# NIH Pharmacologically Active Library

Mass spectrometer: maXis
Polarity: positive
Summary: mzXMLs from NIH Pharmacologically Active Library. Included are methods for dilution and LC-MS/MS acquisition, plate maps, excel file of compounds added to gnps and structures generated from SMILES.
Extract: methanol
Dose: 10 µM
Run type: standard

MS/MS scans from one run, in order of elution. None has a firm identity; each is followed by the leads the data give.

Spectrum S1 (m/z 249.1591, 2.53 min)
237.8952   260, 178.0763   376, 154.9231   329, 154.0820   185 "C6H13NNaO2+", 136.0745   999,
104.0452   308 "C5H7NNa+"
Result: Best ion formula, uncertain: C12H22N2NaO2+. This scan alone may not settle the call. (p = 0.86)

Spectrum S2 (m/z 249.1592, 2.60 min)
160.0379   119, 154.0769   88, 153.0755   141, 151.0703   110, 137.0754   127,
136.0750   999 "C8H10NO+", 136.0311   138, 135.9452   135, 133.0508   77, 120.9338   119,
119.0871   144 "C9H11+", 106.0079   135, 91.9120   63
Result: The ion is C12H22N2NaO2+. This scan alone may not settle the call. (p = 0.94)

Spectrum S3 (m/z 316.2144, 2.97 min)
300.1021   105, 272.1411   120, 260.0601   189, 257.8640   107, 239.1185   102,
230.0471   151, 220.0486   133, 216.1219   105 "C10H18NO4+", 202.1048   189 "C9H16NO4+", 197.0886   123,
184.1669   100 "C11H22NO+", 145.0472   102 "C6H9O4+", 136.0497   125, 128.1095   100, 126.0143   179,
123.1174   378 "C9H15+", 121.1046   115, 119.0806   115, 115.0415   340, 114.0867   112,
108.0981   125, 103.1019   133, 102.0923   999 "C5H12NO+", 101.0229   115 "C4H5O3+", 99.0442   133 "C5H7O2+",
96.0876   92, 95.0881   110, 93.0739   107
Result: Best ion formula, uncertain: C16H30NO5+. This scan alone may not settle the call. (p = 0.78).
Structure candidates, most likely first: COC(=O)CCC(=O)OCCN1C(C)(C)CC(O)CC1(C)C as [M+H]+, p=0.10 | CCC=CC[N+](C)(CCOC)CCOC(=O)CCC(=O)OC as [M]+, p=0.05 | COC(=O)CCC(=O)OCCN1C(C)(C)CCC(O)C1(C)C as [M+H]+, p=0.03 | none of these, p=0.82

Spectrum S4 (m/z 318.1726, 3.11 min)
316.1079   82, 302.0913   168, 278.8270   123, 277.8375   126, 260.0836   114,
230.0712   145, 226.1126   114, 216.1248   126 "C10H18NO4+", 182.0608   142, 180.1043   177,
170.9644   95, 163.0812   142, 151.1022   139, 151.0742   999 "C9H11O2+", 144.0929   126,
142.0243   123, 136.0555   126, 120.0588   126, 119.0719   152, 119.0474   133 "C8H7O+",
107.0700   164 "C4H11O3+", 107.0485   149 "C7H7O+", 104.9063   120, 96.8911   130, 95.0475   145 "C6H7O+",
91.0540   225 "C7H7+", 57.9926   139 "CNO2+", 44.9478   123
Result: Best ion formula, uncertain: C18H24NO4+. (p = 0.82)

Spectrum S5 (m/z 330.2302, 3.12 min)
330.2289   147 "precursor", 321.1241   127, 285.1704   167 "C15H25O5+", 274.1344   211, 272.8869   123,
244.1084   211, 236.8985   123, 228.1522   60, 193.0994   96, 182.9885   191,
142.1202   175, 138.1189   72, 133.0485   179 "C5H9O4+", 123.1179   171 "C9H15+", 116.1276   175,
116.1079   999 "C6H14NO+", 115.9479   103, 115.0383   271 "C5H7O3+", 113.9676   167, 95.0854   191 "C7H11+"
Result: Likely formula C17H31NO5 ([M+H]+, ion C17H32NO5+). This scan alone may not settle the call. (p = 0.80)

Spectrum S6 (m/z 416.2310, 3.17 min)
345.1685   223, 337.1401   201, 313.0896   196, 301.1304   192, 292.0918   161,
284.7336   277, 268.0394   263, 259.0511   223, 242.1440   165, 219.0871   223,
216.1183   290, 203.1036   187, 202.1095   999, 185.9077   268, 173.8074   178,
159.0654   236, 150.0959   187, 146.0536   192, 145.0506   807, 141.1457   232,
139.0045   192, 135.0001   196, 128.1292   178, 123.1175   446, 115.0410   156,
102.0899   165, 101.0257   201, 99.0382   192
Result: The ion is C20H34NO8+. This scan alone may not settle the call. Much of the strong signal is not assigned to this ion.

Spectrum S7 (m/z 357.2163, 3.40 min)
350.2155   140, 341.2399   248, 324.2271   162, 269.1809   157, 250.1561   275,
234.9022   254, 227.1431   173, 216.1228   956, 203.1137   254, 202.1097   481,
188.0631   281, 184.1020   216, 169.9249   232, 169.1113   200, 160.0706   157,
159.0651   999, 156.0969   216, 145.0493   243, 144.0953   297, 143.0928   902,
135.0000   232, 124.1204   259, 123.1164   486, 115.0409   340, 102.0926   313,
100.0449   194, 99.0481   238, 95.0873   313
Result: Probably not a sample metabolite as such: magnesium adduct ion, MgC17H34N2O2Cl+. (p = 0.51)

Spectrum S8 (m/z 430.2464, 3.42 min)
381.3218   56, 272.8473   53, 243.1390   67, 242.1362   121 "C12H20NO4+", 217.1734   61,
217.1275   215, 216.1235   999 "C10H18NO4+", 203.7689   75, 189.1236   69, 175.1297   62,
160.0677   94, 159.0653   701 "C7H11O4+", 145.0477   64 "C6H9O4+", 142.1286   67, 142.0456   64,
126.0582   54, 124.1230   100, 123.1143   244, 117.8760   55, 116.0422   56,
115.0398   194 "C5H7O3+", 115.0153   53, 102.0910   193 "C5H12NO+", 99.0441   298 "C5H7O2+", 96.0504   56,
95.0990   72, 72.9041   55, 52.9827   56
Result: Likely COC(=O)CCC(=O)OCCN1C(C)(C)CC(OC(=O)CCC(=O)OC)CC1(C)C (C21H35NO8, [M+H]+). (p = 0.75).
Structure candidates for C21H35NO8 [M+H]+, most likely first: COC(=O)CCC(=O)OCCN1C(C)(C)CC(OC(=O)CCC(=O)OC)CC1(C)C, p=0.75 | none of these, p=0.25

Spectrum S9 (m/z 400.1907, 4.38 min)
400.1856   63 "precursor", 300.0809   54, 273.0586   88, 272.0564   151 "C15H14NS2+", 259.0464   54,
243.0164   70, 240.0818   142 "C15H14NS+", 239.0765   192, 238.0697   43, 230.0094   41 "C12H8NS2+",
212.0495   90, 211.0441   109, 199.0443   44, 167.0712   47, 142.1417   67,
141.1388   999 "C8H17N2+", 113.1074   764 "C6H13N2+", 98.0857   59
Result: Likely thiethylperazine, CCSc1ccc2c(c1)N(CCCN1CCN(C)CC1)c1ccccc1S2 (C22H29N3S2, [M+H]+). Likely class: Benzothiazines. (p = 0.86).
Structure candidates for C22H29N3S2 [M+H]+, most likely first: thiethylperazine, CCSc1ccc2c(c1)N(CCCN1CCN(C)CC1)c1ccccc1S2, p=0.86 | none of these, p=0.14

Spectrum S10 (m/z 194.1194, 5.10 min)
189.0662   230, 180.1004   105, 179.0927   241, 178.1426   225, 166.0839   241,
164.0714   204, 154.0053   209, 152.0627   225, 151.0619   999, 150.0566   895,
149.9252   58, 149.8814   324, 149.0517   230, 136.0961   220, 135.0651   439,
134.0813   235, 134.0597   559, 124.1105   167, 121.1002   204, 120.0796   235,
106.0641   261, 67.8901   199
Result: [M+H]+ of C11H15NO2; best candidate, uncertain: Ethyl 4-(dimethylamino)benzoate, CCOC(=O)c1ccc(N(C)C)cc1. Much of the strong signal is not assigned to this ion.

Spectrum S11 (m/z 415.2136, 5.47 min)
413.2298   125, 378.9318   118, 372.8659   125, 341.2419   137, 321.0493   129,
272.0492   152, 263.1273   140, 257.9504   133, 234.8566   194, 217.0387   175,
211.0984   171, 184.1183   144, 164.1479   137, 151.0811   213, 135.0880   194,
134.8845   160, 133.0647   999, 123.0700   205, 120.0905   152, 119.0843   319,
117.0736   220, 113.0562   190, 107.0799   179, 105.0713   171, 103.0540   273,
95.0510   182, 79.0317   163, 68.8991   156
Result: Best ion formula, uncertain: C22H32NaO6+. This scan alone may not settle the call. Much of the strong signal is not assigned to this ion.

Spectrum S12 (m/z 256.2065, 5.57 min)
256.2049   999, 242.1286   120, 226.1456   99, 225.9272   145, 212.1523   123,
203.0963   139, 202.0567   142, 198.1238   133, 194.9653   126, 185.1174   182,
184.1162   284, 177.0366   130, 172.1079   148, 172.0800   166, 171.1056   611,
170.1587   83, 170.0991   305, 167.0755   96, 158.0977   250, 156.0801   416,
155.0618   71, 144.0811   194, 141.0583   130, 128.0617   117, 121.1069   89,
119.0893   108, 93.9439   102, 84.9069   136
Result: Best ion formula, uncertain: C18H26N+.

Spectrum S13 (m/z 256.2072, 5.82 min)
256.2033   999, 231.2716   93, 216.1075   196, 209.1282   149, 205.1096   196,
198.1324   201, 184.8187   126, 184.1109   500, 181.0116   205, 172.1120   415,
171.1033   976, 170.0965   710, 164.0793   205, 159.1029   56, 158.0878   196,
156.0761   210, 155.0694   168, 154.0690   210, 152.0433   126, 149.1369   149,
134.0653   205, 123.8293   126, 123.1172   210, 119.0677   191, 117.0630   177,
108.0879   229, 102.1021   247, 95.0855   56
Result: Best ion formula, uncertain: C18H26N+. This scan alone may not settle the call.

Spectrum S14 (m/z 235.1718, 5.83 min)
235.1702   606 "precursor", 219.1422   76, 190.0911   59, 180.1114   130, 179.1079   999 "C11H15O2+",
165.0647   62, 164.0995   90, 163.1016   71, 163.0767   143 "C10H11O2+", 149.1052   62,
149.0836   60, 149.0604   60 "C9H9O2+", 147.0490   64, 143.0389   64, 133.0715   72,
131.0542   63, 130.0718   63, 129.8335   76, 129.0772   71, 123.0435   124 "C7H7O2+",
121.1047   70, 121.0696   66, 119.0155   79, 108.0558   71, 107.0907   68,
107.0468   88, 95.0479   70 "C6H7O+", 61.9455   60
Result: The ion is C15H23O2+. This scan alone may not settle the call. (p = 0.90)

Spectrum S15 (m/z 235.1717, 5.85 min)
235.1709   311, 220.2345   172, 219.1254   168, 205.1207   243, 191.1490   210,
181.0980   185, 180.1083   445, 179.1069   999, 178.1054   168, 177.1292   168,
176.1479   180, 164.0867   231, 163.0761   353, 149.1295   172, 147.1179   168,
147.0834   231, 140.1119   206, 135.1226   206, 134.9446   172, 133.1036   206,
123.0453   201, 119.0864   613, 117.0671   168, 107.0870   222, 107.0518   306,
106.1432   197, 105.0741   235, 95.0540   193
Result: Best ion formula, uncertain: C15H23O2+. This scan alone may not settle the call. Much of the strong signal is not assigned to this ion.

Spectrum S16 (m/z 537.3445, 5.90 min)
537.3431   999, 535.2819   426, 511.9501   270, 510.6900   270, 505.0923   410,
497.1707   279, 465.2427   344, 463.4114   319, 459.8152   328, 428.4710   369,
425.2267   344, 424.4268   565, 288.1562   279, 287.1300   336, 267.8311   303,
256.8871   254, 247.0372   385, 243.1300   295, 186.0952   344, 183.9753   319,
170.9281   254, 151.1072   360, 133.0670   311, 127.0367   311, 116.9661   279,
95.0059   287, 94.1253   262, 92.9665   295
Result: Best ion formula, uncertain: C28H50NaO8+. This scan alone may not settle the call. Much of the strong signal is not assigned to this ion.

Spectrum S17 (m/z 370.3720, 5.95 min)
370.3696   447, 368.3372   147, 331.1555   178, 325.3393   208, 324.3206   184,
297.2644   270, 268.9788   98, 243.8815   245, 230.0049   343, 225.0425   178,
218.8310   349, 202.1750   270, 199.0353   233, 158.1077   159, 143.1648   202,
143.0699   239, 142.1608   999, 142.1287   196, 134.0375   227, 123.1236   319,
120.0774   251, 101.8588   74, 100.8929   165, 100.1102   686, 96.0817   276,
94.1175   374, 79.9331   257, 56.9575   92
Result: Best ion formula, uncertain: C23H48NO2+. This scan alone may not settle the call. Much of the strong signal is not assigned to this ion.

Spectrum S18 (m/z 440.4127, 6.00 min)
440.4073   260 "precursor", 420.3282   116, 366.3367   168 "C23H44NO2+", 342.3381   192 "C21H44NO2+", 341.3259   407,
340.3205   814 "C21H42NO2+", 340.1482   109, 306.1210   111, 301.9254   99, 301.2912   208,
300.2871   215 "C18H38NO2+", 285.2714   151, 285.0765   99, 284.2676   431, 283.3351   130 "C20H43+",
283.2625   999 "C18H35O2+", 239.9441   99, 234.9055   107, 229.0943   102, 191.0748   97,
184.1670   97 "C11H22NO+", 130.9199   128, 125.1037   102, 123.1221   213, 119.1610   107,
110.1063   121, 103.0898   99, 102.0930   414
Result: Likely formula C27H53NO3 ([M+H]+, ion C27H54NO3+). Likely class: Fatty Acyls. This scan alone may not settle the call. (p = 0.90).
Structure candidates for C27H53NO3 [M+H]+, most likely first: CCCCCCCCCCCCCCCC(=O)OCCN1C(C)(C)CC(O)CC1(C)C (in silico), p=0.19 | none of these, p=0.81

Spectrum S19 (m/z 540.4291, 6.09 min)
540.4235   220 "precursor", 495.0211   81, 451.9838   67, 445.4617   70, 442.1870   74,
423.6608   70, 395.4851   80, 367.3276   68, 366.3391   87 "C23H44NO2+", 341.3202   379,
340.3204   999 "C21H42NO2+", 339.7476   68, 312.9634   80, 307.9068   65, 284.2691   87,
283.8724   70, 283.2622   653 "C18H35O2+", 255.1169   78, 234.8234   88, 209.1513   65 "C13H21O2+",
159.1230   81, 150.9752   72, 143.1868   65, 128.1069   133 "C7H14NO+", 123.1161   376 "C9H15+",
111.1154   65 "C8H15+", 102.0928   152 "C5H12NO+", 101.1311   84 "C7H17+"
Result: Likely formula C31H57NO6 ([M+H]+, ion C31H58NO6+). Likely class: Fatty Acyls. (p = 0.75).
Structure candidates for C31H57NO6 [M+H]+, most likely first: CCCCCCCCCCCCCCCC(=O)OCCN1C(C)(C)CC(OC(=O)CCC(=O)O)CC1(C)C (in silico), p=0.23 | none of these, p=0.77
